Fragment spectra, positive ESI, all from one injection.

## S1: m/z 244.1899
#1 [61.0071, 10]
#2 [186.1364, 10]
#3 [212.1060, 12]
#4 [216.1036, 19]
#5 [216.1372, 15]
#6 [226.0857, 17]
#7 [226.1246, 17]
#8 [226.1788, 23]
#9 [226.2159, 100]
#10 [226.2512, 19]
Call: Precursor loses H2O to 226.1788. Ion formula C13H26NO3+; adduct and structure open. This scan alone may not settle the call. Retention 384 s.

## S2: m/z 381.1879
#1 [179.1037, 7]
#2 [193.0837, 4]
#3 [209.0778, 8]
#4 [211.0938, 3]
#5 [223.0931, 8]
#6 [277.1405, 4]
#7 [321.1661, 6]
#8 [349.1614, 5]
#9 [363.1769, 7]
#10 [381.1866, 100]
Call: Precursor loses H2O to 363.1769, CH4O to 349.1614, C2H4O2 to 321.1661. Ion C18H30NaO7+, likely [M+Na]+ of C18H30O7; structure open. (p = 0.83). Retention 377 s.

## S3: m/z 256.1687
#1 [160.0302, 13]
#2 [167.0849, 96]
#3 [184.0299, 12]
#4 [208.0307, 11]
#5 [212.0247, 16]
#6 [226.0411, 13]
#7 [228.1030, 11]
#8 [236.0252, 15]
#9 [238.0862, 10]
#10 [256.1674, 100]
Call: Ion formula C17H22NO+; adduct and structure open. This scan alone may not settle the call. Retention 333 s.

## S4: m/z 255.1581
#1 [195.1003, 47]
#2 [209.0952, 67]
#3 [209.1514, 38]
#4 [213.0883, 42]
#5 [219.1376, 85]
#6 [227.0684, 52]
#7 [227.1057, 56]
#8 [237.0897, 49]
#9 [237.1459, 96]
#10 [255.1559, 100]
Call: Precursor loses 2 H2O to 219.1376. Ion formula C14H23O4+; adduct and structure open. This scan alone may not settle the call. Retention 367 s.

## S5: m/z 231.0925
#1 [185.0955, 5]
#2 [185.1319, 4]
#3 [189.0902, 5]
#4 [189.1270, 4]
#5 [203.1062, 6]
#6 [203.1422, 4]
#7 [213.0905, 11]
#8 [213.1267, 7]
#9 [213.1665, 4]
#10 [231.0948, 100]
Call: No confident formula. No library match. Retention 354 s.

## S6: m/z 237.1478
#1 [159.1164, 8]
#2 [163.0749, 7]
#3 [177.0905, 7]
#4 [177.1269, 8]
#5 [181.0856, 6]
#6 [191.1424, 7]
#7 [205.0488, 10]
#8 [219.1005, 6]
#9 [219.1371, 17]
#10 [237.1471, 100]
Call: Precursor loses H2O to 219.1371, CH2O2 to 191.1424, C4H8 to 181.0856, C2H4O2 to 177.1269. Ion C14H21O3+, likely [M+H]+ of C14H20O3; structure open. This scan alone may not settle the call. (p = 0.83). Retention 349 s.

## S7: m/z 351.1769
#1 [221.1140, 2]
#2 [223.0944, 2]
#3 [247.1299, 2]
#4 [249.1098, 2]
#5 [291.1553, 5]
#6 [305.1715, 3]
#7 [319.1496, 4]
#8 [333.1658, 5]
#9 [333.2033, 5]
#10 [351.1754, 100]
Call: Precursor loses H2O to 333.1658, CH4O to 319.1496, CH2O2 to 305.1715, C2H4O2 to 291.1553. Tentative composition C17H28NaO6+. This scan alone may not settle the call. (p = 0.81). Retention 382 s.

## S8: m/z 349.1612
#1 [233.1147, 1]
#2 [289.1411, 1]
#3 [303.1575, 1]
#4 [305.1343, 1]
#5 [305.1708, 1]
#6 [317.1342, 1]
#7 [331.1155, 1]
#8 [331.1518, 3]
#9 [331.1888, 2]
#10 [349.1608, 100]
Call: Precursor loses CH4O to 317.1342, CO2 to 305.1708, C2H4O2 to 289.1411. Assigned ions: 317.1342 C16H22NaO5+, 305.1708 C16H26NaO4+, 233.1147 C12H18NaO3+. Ion C17H26NaO6+, likely [M+Na]+ of C17H26O6; structure open. Retention 333 s.

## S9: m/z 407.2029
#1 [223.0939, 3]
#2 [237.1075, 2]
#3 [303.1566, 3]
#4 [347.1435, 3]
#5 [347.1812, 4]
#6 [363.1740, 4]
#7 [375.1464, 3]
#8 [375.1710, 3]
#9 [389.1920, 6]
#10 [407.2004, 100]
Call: Precursor loses H2O to 389.1920, C2H4O2 to 347.1812. Fragments: 389.1920 C20H30NaO6+, 347.1812 C18H28NaO5+, 223.0939 C10H16NaO4+. Ion C20H32NaO7+, likely [M+Na]+ of C20H32O7; structure open. (p = 0.77). Retention 370 s.

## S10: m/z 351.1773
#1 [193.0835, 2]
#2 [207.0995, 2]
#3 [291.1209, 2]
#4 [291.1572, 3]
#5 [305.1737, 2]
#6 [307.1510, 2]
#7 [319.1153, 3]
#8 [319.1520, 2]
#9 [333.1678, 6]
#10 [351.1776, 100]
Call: Precursor loses CH4O to 319.1520, C2H4O2 to 291.1572. Tentative composition C17H28NaO6+. This scan alone may not settle the call. Retention 340 s.

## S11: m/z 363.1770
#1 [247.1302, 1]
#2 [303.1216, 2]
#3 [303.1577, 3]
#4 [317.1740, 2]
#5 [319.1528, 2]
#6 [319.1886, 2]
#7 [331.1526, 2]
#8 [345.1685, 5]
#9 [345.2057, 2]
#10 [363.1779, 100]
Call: Tentative composition C18H28NaO6+. Another ion of the same compound would help confirm this. Retention 377 s.

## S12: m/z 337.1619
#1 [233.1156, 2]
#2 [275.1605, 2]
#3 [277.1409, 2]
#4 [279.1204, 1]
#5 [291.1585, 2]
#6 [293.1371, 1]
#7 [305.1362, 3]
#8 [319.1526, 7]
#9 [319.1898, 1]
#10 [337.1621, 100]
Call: Precursor loses CH4O to 305.1362, C2H4O2 to 277.1409. Tentative composition C16H26NaO6+. This scan alone may not settle the call. Retention 324 s.

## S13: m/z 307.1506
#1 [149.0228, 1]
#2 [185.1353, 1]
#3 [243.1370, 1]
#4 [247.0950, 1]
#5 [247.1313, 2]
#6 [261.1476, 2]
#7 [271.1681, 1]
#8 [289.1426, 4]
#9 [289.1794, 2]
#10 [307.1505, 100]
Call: No confident formula. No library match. Retention 337 s.

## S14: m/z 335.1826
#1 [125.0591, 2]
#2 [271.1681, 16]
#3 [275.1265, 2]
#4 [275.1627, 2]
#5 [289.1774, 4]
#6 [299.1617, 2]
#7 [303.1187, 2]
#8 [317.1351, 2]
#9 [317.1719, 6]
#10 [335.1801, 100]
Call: Precursor loses H2O to 317.1719, 2 H2O to 299.1617, CH2O2 to 289.1774, C2H4O2 to 275.1627. Small ions: 125.0591 C7H9O2+. No confident formula. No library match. Retention 382 s.

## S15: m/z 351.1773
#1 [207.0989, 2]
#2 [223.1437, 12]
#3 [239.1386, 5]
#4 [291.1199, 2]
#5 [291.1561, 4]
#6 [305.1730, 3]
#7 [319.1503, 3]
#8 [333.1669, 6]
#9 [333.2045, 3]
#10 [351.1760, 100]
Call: Precursor loses H2O to 333.1669, CH4O to 319.1503, C2H4O2 to 291.1561. Tentative composition C17H28NaO6+. This scan alone may not settle the call. Retention 361 s.

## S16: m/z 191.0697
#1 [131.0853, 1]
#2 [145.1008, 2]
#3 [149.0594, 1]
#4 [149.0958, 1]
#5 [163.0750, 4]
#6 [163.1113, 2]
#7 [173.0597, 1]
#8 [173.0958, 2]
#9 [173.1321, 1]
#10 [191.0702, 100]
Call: Precursor loses H2O to 173.0597, CO to 163.0750, C2H2O to 149.0594. Peaks explained: 173.0597 C11H9O2+, 163.0750 C10H11O2+. Tentative composition C11H11O3+. (p = 0.82). Retention 341 s.

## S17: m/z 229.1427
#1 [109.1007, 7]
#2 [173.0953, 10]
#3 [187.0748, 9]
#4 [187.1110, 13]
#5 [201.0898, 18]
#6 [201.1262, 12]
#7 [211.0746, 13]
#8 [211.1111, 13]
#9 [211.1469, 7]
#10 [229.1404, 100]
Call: Small ions: 109.1007 C8H13+. No confident formula. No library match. Retention 359 s.

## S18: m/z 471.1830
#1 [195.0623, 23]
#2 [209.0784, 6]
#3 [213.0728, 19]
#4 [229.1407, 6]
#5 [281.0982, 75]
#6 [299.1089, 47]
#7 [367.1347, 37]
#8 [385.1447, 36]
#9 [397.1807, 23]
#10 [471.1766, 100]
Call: Tentative formulas, best first: C20H32NaO11+ (score 0.09, explains 87%). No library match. Retention 380 s.

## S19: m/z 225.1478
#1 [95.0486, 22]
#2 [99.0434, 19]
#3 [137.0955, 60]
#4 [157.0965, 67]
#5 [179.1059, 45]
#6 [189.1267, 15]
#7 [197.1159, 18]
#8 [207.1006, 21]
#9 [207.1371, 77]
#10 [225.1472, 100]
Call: Precursor loses H2O to 207.1371, C2H4 to 197.1159, 2 H2O to 189.1267, C2H6O to 179.1059. Ion C13H21O3+, likely [M+H]+ of C13H20O3; structure open. This scan alone may not settle the call. (p = 0.81). Retention 346 s.

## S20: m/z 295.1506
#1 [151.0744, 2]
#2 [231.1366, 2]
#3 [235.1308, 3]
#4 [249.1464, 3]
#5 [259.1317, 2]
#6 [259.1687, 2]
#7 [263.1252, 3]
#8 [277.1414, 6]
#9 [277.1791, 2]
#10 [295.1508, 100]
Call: Precursor loses CH4O to 263.1252. Tentative composition C14H24NaO5+. Retention 353 s.

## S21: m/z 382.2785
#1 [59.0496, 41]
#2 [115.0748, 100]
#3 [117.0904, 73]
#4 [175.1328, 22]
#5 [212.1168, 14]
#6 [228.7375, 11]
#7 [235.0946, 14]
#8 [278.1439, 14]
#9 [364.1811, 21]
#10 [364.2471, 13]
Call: Tentative composition C18H40NO7+. (p = 0.63). Retention 354 s.

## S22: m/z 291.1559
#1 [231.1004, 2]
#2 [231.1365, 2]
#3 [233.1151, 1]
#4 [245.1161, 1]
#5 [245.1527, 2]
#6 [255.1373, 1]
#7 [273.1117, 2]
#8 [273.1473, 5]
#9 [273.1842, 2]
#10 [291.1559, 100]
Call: Ion formula C15H24NaO4+; adduct and structure open. This scan alone may not settle the call. Retention 358 s.

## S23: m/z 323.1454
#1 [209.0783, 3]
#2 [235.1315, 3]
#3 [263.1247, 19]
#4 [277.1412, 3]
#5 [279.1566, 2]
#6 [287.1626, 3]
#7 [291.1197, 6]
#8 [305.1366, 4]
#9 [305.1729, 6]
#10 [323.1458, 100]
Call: Precursor loses CH4O to 291.1197, CO2 to 279.1566, C2H4O2 to 263.1247. Ion C15H24NaO6+, likely [M+Na]+ of C15H24O6; structure open. This scan alone may not settle the call. (p = 0.77). Retention 332 s.

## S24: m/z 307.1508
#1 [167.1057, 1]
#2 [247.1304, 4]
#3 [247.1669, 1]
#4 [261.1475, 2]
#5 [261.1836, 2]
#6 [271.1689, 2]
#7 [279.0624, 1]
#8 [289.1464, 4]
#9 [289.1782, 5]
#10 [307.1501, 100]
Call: Precursor loses C2H4O2 to 247.1304. Ion formula C15H24NaO5+; adduct and structure open. Another ion of the same compound would help confirm this. Retention 368 s.

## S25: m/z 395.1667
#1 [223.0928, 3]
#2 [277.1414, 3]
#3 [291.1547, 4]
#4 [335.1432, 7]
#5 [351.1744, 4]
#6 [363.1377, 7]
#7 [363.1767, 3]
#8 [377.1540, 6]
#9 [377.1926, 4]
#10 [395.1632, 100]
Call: No confident formula. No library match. Retention 339 s.

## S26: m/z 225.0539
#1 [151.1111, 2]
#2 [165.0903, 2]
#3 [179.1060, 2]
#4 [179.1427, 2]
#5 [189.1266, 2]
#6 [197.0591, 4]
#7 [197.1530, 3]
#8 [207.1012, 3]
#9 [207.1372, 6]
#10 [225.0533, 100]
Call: Precursor loses CO to 197.0591. Tentative composition C14H9O3+. Another ion of the same compound would help confirm this. Retention 363 s.

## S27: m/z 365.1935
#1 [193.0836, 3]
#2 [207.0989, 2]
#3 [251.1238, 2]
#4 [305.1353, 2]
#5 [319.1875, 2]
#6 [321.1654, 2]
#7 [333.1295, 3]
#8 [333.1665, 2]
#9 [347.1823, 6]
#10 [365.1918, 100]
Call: Precursor loses H2O to 347.1823, CH4O to 333.1665, CH2O2 to 319.1875. Tentative composition C18H30NaO6+. (p = 0.58). Retention 381 s.

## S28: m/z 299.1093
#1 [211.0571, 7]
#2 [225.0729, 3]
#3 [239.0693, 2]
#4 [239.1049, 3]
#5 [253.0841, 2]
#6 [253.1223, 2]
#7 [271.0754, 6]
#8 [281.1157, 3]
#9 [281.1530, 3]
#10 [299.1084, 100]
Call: Ion formula C12H20NaO7+; adduct and structure open. This scan alone may not settle the call. Retention 364 s.

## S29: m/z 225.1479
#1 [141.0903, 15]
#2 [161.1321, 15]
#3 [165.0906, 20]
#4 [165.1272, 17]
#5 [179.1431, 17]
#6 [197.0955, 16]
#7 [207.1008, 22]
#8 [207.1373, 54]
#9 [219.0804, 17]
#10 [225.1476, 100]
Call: Precursor loses H2O to 207.1373, CH2O2 to 179.1431, C2H4O2 to 165.1272, CH2O2 + H2O to 161.1321. Ion C13H21O3+, likely [M+H]+ of C13H20O3; structure open. (p = 0.89). Retention 379 s.

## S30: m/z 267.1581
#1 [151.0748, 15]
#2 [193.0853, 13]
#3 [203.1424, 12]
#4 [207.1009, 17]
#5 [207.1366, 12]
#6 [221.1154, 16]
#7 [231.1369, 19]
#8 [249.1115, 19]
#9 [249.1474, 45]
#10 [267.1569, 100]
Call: Precursor loses H2O to 249.1474, 2 H2O to 231.1369, C2H6O to 221.1154, C2H4O2 to 207.1366. Fragment formulas: 249.1474 C15H21O3+, 231.1369 C15H19O2+, 221.1154 C13H17O3+, 207.1009 C12H15O3+, 193.0853 C11H13O3+, 151.0748 C9H11O2+. Ion C15H23O4+, likely [M+H]+ of C15H22O4; structure open. (p = 0.77). Retention 330 s.
Candidates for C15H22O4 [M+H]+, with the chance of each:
- CC1=COC2OC3(C)CCC4C(C)CCC1C24OO3 (21%)
- Deoxyartemisinin, CC1CCC2C(C)C(=O)OC3OC4(C)CCC1C32O4 (3%)
- none of these (76%)

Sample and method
Source given for the study: environmental samples
Acquired on: LTQ Orbitrap Elite
Material: sea spray aerosol on filter
Project: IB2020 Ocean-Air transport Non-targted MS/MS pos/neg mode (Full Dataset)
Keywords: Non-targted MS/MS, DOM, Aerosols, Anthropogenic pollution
